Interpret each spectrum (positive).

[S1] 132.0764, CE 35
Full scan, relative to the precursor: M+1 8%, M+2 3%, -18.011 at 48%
+, <5%: 86.0514, 87.0554, 90.0330, 114.0546, 114.0661, 115.0503
++, 5-25%: 86.0604, 86.0967
+++, >25%: 90.0552 [C3H8NO2+ (loss of CH2N2)], 132.0763 [precursor]
-> [M+H]+ of C4H9N3O2; best candidate, uncertain: Creatine, CN(CC(=O)O)C(=N)N. Class: Carboxylic acids and derivatives. Retention 9.5 min.
Chance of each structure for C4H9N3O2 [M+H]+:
- Creatine, CN(CC(=O)O)C(=N)N, p=0.68
- not listed, p=0.32

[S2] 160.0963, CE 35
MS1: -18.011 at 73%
+++, >25%: 84.9887, 98.0603 [C5H8NO+ (loss of C2H6O2)], 116.0714 [C5H10NO2+ (loss of C2H4O)], 127.8490
-> Likely formula C7H13NO3 ([M+H]+, ion C7H14NO3+). Retention 9.5 min.
Chance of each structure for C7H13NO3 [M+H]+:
- 8-azabicyclo[3.2.1]octane-1,2,7-triol, OC1CCC2CC(O)C1(O)N2, p=0.22
- not listed, p=0.78

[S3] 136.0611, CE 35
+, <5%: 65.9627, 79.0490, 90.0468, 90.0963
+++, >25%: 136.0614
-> Tentative composition C5H6N5+. Possibly formed in the source. Retention 9.5 min.

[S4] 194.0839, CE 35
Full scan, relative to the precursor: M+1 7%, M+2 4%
+, <5%: 71.0734, 90.0464, 102.0285, 135.0435, 147.0297, 148.0224, 148.1111, 165.0570
++, 5-25%: 141.0209, 147.0798, 148.0330
+++, >25%: 72.0812 [C4H10N+], 123.0109 [C3H7O3S+ (loss of C4H9N)], 194.0841 [precursor]
-> Tentative composition C7H16NO3S+. Retention 9.6 min.

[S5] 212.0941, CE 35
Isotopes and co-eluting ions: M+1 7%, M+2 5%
+, <5%: 58.0659 [C3H8N+], 72.0813 [C4H10N+], 168.0685 [C5H14NO3S+ (loss of C2H4O)]
++, 5-25%: 90.0917 [C4H12NO+], 123.0110 [C3H7O3S+ (loss of C4H11NO)]
+++, >25%: 212.0945 [precursor]
-> The ion is C7H18NO4S+. Class: Organic sulfonic acids and derivatives. Retention 9.6 min.
Chance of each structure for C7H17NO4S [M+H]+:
- C[N+](C)(CCO)CCCS(=O)(=O)[O-], p=0.30
- not listed, p=0.70

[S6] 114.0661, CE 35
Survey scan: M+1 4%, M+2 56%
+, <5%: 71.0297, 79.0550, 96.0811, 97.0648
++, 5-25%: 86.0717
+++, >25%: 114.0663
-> [M+H]+ of C4H7N3O; a weak lead is Creatinine, CN1CC(=O)NC1=N or something close to it. Retention 9.7 min.

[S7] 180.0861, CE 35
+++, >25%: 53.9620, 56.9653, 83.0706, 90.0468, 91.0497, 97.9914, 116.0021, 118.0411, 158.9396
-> Tentative composition C6H14NO5+. This scan alone may not settle the call. Much of the strong signal is not assigned to this ion. The spectrum may be mixed. Retention 9.7 min.

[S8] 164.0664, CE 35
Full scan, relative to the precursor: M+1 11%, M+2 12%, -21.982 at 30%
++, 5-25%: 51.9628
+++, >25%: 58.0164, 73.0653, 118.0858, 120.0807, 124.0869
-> Not annotated. Retention 9.7 min.

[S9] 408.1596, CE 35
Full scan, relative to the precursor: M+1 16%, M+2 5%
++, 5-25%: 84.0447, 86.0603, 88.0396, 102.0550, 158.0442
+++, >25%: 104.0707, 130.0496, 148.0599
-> Ranked ion formulas (unconfirmed): C15H26N3O10+ (94% of fragment height). Top candidate: [M+H]+ of C15H25N3O10. Under C15H26N3O10+: fragment formulas: 158.0442 C6H8NO4+, 148.0599 C5H10NO4+, 130.0496 C5H8NO3+, 104.0707 C4H10NO2+, 102.0550 C4H8NO2+, 88.0396 C3H6NO2+, 86.0603 C4H8NO+, 84.0447 C4H6NO+. Retention 9.8 min.

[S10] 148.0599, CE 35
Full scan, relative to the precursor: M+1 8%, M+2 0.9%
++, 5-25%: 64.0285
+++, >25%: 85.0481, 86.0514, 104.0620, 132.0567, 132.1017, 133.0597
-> The ion is C5H10NO4+. Much of the strong signal is not assigned to this ion. Retention 9.9 min.

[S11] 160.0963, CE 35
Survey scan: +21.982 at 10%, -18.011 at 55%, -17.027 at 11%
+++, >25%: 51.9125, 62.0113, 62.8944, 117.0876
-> Tentative composition C7H14NO3+. Much of the strong signal is not assigned to this ion. Retention 9.9 min.

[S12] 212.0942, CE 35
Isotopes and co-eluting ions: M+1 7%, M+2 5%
+, <5%: 58.0659 [C3H8N+], 72.0813 [C4H10N+], 168.0684 [C5H14NO3S+ (loss of C2H4O)]
++, 5-25%: 90.0916 [C4H12NO+], 123.0109 [C3H7O3S+ (loss of C4H11NO)]
+++, >25%: 212.0945 [precursor]
-> The ion is C7H18NO4S+. Class: Organic sulfonic acids and derivatives. Retention 10.0 min.
Chance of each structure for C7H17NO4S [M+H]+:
- C[N+](C)(CCO)CCCS(=O)(=O)[O-], p=0.30
- not listed, p=0.70

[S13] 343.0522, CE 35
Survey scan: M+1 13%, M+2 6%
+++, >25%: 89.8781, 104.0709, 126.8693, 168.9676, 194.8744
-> Reads as inorganic or metal-containing ion. Retention 10.0 min.

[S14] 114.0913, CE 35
++, 5-25%: 53.0380 [C4H5+ (loss of C2H7NO)], 88.0761 [C4H10NO+ (loss of C2H2)], 91.2860
+++, >25%: 70.0656 [C4H8N+ (loss of C2H4O)]
-> Likely formula C6H11NO ([M+H]+, ion C6H12NO+). The spectrum may be mixed. Retention 10.1 min.
Chance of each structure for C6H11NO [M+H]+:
- 2,4,5-trimethyl-2,5-dihydro-1,3-oxazole, CC1=NC(C)OC1C, p=0.18
- not listed, p=0.82

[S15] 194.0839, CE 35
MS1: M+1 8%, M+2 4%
+, <5%: 59.0498, 67.9722, 71.0733, 91.0537, 147.0303, 148.0331, 148.1121, 165.1011
++, 5-25%: 135.0436, 141.0209, 147.0801
+++, >25%: 72.0812 [C4H10N+], 123.0109 [C3H7O3S+ (loss of C4H9N)], 194.0840 [precursor]
-> Tentative composition C7H16NO3S+. Retention 10.1 min.

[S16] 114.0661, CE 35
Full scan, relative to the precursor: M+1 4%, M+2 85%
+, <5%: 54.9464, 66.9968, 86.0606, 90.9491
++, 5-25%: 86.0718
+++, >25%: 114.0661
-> Tentative composition C4H8N3O+. Retention 10.1 min.

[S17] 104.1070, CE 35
+, <5%: 57.0341 [C3H5O+ (loss of C2H9N)], 58.0657 [C3H8N+ dimethyliminium], 86.0603, 87.0443
++, 5-25%: 60.0814 [C3H10N+ protonated trimethylamine]
+++, >25%: 104.1071 [precursor]
-> Likely Choline, C[N+](C)(C)CCO (C5H14NO, [M]+). Class: Organonitrogen compounds. The spectrum may be mixed. Retention 10.1 min.
Chance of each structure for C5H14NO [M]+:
- Choline, C[N+](C)(C)CCO, p=0.89
- not listed, p=0.11

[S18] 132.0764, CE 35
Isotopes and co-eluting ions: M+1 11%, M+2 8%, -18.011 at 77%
+, <5%: 62.9724
++, 5-25%: 86.0606, 114.0555, 115.0951
+++, >25%: 86.0968, 90.0553 [C3H8NO2+ (loss of CH2N2)], 132.0762 [precursor]
-> [M+H]+ of C4H9N3O2; best candidate, uncertain: Creatine, CN(CC(=O)O)C(=N)N. Class: Carboxylic acids and derivatives. Retention 10.2 min.
Chance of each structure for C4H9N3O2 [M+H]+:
- Creatine, CN(CC(=O)O)C(=N)N, p=0.67
- not listed, p=0.33

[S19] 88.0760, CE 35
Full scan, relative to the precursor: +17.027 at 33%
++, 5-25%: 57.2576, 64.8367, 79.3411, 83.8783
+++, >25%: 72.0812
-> Tentative composition C4H10NO+. Retention 10.2 min.

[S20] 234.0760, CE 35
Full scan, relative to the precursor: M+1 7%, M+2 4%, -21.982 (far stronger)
+, <5%: 95.9967, 111.0436, 155.0704
++, 5-25%: 112.0734 [C4H11NNaO+], 173.0812, 217.1076
+++, >25%: 144.9926 [C3H6NaO3S+ (loss of C4H11NO)], 234.0755 [precursor]
-> [M+Na]+ of C7H17NO4S; best candidate, uncertain: C[N+](C)(CCO)CCCS(=O)(=O)[O-]. Class: Organic sulfonic acids and derivatives. Retention 10.3 min.
Chance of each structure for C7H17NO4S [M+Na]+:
- C[N+](C)(CCO)CCCS(=O)(=O)[O-], p=0.59
- not listed, p=0.41

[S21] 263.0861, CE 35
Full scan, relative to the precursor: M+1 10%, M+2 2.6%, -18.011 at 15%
+, <5%: 139.0502, 148.0600, 164.9203, 203.9777
++, 5-25%: 88.0396 [C3H6NO2+], 116.0340 [C4H6NO3+], 181.0600 [C8H9N2O3+ (loss of CH6O4)], 182.0450 [C8H8NO4+ (loss of CH7NO3)], 199.0706 [C8H11N2O4+ (loss of CH2O2 + H2O)], 227.0655 [C9H11N2O5+ (loss of 2 H2O)], 245.0751 [C9H13N2O6+ (loss of H2O)]
+++, >25%: 84.0447 [C4H6NO+], 102.0551 [C4H8NO2+], 134.0444 [C4H8NO4+]
-> Likely NC(CCC(=O)O)C(=O)NC(CC(=O)O)C(=O)O or a close isomer (C9H14N2O7, [M+H]+). Class: Carboxylic acids and derivatives. Retention 10.3 min.
Chance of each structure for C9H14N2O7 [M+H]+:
- NC(CCC(=O)O)C(=O)NC(CC(=O)O)C(=O)O, p=0.70
- Glutamylaspartate, NC(CCC(=O)NC(CC(=O)O)C(=O)O)C(=O)O, p=0.07
- not listed, p=0.23

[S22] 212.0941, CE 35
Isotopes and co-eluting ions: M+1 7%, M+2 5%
+, <5%: 58.0659 [C3H8N+], 72.0812 [C4H10N+], 168.0683 [C5H14NO3S+ (loss of C2H4O)]
++, 5-25%: 90.0916 [C4H12NO+], 123.0109 [C3H7O3S+ (loss of C4H11NO)]
+++, >25%: 212.0944 [precursor]
-> The ion is C7H18NO4S+. Class: Organic sulfonic acids and derivatives. Retention 10.4 min.
Chance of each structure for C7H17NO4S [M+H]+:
- C[N+](C)(CCO)CCCS(=O)(=O)[O-], p=0.30
- not listed, p=0.70

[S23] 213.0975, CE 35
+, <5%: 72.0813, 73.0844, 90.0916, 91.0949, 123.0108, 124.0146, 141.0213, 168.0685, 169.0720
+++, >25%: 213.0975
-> The ion is C7H18NO4S+. What was isolated is the M+1 isotope of that ion. Retention 10.4 min.

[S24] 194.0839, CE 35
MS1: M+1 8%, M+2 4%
+, <5%: 58.0658, 59.0496, 71.0734, 95.9394, 100.0712, 139.0381, 148.1112
++, 5-25%: 135.0439, 141.0212, 147.0800, 176.9604
+++, >25%: 72.0812 [C4H10N+], 123.0109 [C3H7O3S+ (loss of C4H9N)], 194.0841 [precursor]
-> Tentative composition C7H16NO3S+. Retention 10.4 min.

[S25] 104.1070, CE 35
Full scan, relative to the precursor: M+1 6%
+, <5%: 58.0656 [C3H8N+ (loss of C2H6O)]
++, 5-25%: 60.0814 [C3H10N+ (loss of C2H4O)]
+++, >25%: 104.1071 [precursor]
-> Tentative composition C5H14NO+. Retention 10.5 min.

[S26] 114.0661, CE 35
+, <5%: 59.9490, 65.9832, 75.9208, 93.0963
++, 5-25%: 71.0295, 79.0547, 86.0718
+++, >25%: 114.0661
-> The ion is C4H8N3O+. This scan alone may not settle the call. Retention 10.5 min.

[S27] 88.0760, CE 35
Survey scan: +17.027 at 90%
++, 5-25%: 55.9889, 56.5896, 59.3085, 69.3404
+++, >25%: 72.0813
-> The ion is C4H10NO+. Retention 10.6 min.

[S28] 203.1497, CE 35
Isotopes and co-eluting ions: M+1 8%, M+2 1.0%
+, <5%: 72.0811 [C4H10N+], 112.0870, 126.1022, 158.0793
++, 5-25%: 71.0608 [C3H7N2+], 115.0864 [C5H11N2O+ (loss of C3H8N2O)], 133.0967 [C5H13N2O2+ (loss of C3H6N2)], 158.0920 [C6H12N3O2+ (loss of C2H7N)], 172.1079 [C7H14N3O2+ (loss of CH5N)]
+++, >25%: 70.0656 [C4H8N+], 88.0872 [C3H10N3+], 116.0706 [C5H10NO2+ (loss of C3H9N3)], 158.1284 [C7H16N3O+ (loss of CH3NO)], 203.1498 [precursor]
-> [M+H]+ of C8H18N4O2; best candidate, uncertain: Symmetric dimethylarginine, CN=C(NC)NCCCC(N)C(=O)O. Class: Carboxylic acids and derivatives. Retention 10.6 min.
Chance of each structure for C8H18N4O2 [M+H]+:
- Symmetric dimethylarginine, CN=C(NC)NCCCC(N)C(=O)O, p=0.53
- N,N-dimethylarginine, [H]N=C(NCCCC(N)C(=O)O)N(C)C, p=0.12
- not listed, p=0.35

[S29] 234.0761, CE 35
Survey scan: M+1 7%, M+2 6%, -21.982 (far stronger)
+, <5%: 68.9177, 117.0743, 126.0200, 131.1025, 199.0954
++, 5-25%: 112.0733 [C4H11NNaO+], 155.0701, 163.0036 [C3H8NaO4S+ (loss of C4H9N)], 173.0811, 217.1067
+++, >25%: 144.9926 [C3H6NaO3S+ (loss of C4H11NO)], 234.0753 [precursor]
-> [M+Na]+ of C7H17NO4S; best candidate, uncertain: C[N+](C)(CCO)CCCS(=O)(=O)[O-]. Retention 10.7 min.
Chance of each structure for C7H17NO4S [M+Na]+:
- C[N+](C)(CCO)CCCS(=O)(=O)[O-], p=0.58
- not listed, p=0.42

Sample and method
Species: Mus musculus
Acquired on: Thermo Q Exactive Orbitrap
Sample metadata: time: embryonic day 15; treatment: 13C-glucose infusion of dam for 3 hours; genotype: wild type dam; health: normal pregnancy (euglycemic); material: fetal brain
Study: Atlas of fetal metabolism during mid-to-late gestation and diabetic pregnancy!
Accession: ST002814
